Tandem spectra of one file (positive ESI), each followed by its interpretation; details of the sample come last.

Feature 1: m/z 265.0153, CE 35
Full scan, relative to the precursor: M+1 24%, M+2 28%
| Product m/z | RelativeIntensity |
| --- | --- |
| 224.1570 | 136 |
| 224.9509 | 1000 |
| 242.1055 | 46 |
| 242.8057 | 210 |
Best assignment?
Reads as inorganic or metal-containing ion. Confidence 0.65. It comes off at 9.9 min.

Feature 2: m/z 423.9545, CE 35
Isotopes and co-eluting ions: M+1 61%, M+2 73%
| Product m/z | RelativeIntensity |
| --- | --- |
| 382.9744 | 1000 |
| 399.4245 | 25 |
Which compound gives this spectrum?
Reads as inorganic or metal-containing ion. A better scan would help confirm this. Confidence 0.78. It comes off at 10.0 min.

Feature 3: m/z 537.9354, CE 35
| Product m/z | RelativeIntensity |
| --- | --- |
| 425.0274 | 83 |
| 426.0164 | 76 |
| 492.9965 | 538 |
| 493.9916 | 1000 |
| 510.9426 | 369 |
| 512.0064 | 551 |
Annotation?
Reads as inorganic or metal-containing ion. A better scan would help confirm this. Confidence 0.66. It comes off at 9.8 min.

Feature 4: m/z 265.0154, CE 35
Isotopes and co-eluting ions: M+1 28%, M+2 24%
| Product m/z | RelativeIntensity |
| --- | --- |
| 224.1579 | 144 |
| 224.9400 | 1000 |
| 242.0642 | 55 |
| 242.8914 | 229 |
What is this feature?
Reads as inorganic or metal-containing ion. Confidence 0.80. It comes off at 9.9 min.

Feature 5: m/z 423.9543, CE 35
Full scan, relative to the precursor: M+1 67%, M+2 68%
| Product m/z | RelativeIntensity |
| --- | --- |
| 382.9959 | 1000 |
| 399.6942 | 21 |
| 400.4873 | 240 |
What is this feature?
Reads as inorganic or metal-containing ion. A better scan would help confirm this. Confidence 0.78. It comes off at 9.9 min.

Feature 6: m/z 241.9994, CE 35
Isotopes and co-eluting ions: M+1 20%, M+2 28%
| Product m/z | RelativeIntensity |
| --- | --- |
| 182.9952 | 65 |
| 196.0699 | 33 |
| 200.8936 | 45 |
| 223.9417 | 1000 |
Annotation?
Reads as inorganic or metal-containing ion. Confidence 0.65. It comes off at 9.8 min.

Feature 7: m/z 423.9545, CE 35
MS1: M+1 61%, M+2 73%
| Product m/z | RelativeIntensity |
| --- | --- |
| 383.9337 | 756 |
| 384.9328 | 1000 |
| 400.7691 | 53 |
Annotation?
Reads as inorganic or metal-containing ion. Confidence 0.65. It comes off at 10.0 min.

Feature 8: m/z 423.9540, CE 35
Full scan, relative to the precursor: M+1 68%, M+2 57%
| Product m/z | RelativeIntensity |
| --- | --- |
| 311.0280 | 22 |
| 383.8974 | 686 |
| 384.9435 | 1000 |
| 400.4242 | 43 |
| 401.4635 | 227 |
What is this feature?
Reads as inorganic or metal-containing ion. Confidence 0.80. It comes off at 10.1 min.

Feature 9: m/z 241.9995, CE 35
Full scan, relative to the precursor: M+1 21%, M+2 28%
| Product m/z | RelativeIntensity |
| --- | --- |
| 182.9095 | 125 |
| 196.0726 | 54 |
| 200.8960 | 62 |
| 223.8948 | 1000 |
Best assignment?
Reads as inorganic or metal-containing ion. Confidence 0.65. It comes off at 9.8 min.

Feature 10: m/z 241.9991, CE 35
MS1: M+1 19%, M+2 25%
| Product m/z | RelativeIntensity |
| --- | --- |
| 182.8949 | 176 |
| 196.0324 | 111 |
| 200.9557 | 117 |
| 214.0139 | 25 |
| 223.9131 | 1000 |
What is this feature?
Reads as inorganic or metal-containing ion. Confidence 0.65. It comes off at 10.3 min.

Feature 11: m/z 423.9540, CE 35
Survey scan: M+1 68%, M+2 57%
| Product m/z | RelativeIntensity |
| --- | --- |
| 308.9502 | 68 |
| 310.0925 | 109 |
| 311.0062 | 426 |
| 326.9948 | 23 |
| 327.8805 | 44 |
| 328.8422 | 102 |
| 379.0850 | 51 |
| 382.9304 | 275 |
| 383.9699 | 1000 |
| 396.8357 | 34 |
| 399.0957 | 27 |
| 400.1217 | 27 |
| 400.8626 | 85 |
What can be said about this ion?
Reads as inorganic or metal-containing ion. A better scan would help confirm this. Confidence 0.78. It comes off at 10.1 min.

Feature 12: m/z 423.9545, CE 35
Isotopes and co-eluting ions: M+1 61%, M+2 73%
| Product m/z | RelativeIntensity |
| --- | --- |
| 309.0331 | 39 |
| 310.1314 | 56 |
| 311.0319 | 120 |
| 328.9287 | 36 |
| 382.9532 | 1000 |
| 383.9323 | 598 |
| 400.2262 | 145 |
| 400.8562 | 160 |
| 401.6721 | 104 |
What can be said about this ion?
Reads as inorganic or metal-containing ion. Confidence 0.65. It comes off at 10.0 min.

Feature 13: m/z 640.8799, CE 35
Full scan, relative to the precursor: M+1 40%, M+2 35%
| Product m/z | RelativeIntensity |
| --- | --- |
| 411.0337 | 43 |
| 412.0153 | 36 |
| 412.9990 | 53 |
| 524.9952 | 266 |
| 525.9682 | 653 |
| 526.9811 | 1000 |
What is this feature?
Reads as inorganic or metal-containing ion. Confidence 0.65. It comes off at 9.6 min.

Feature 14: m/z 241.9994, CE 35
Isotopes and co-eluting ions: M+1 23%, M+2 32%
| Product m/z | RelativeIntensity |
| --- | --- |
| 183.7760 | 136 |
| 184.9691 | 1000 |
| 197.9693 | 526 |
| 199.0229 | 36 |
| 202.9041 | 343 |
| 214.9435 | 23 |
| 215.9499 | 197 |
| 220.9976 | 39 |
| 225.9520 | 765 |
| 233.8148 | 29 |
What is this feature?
Reads as inorganic or metal-containing ion. Confidence 0.65. It comes off at 9.7 min.

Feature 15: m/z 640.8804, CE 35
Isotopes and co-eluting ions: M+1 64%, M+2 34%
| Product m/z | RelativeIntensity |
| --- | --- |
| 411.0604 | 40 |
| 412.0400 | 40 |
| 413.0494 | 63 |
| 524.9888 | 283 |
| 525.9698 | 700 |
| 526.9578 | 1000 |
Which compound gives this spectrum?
Reads as inorganic or metal-containing ion. Confidence 0.65. It comes off at 9.8 min.

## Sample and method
Listed for the study as a whole: Petroselinum crispum, blank sample
Instrument: LTQ-FT (Thermo Fisher Scientific)
Run details: tissue: root; organism: Petroselinum crispum; treatment: cultivation shelf grown, 34S labeled; cultivar: Paramount
Data set: LC-MS analysis of parsley
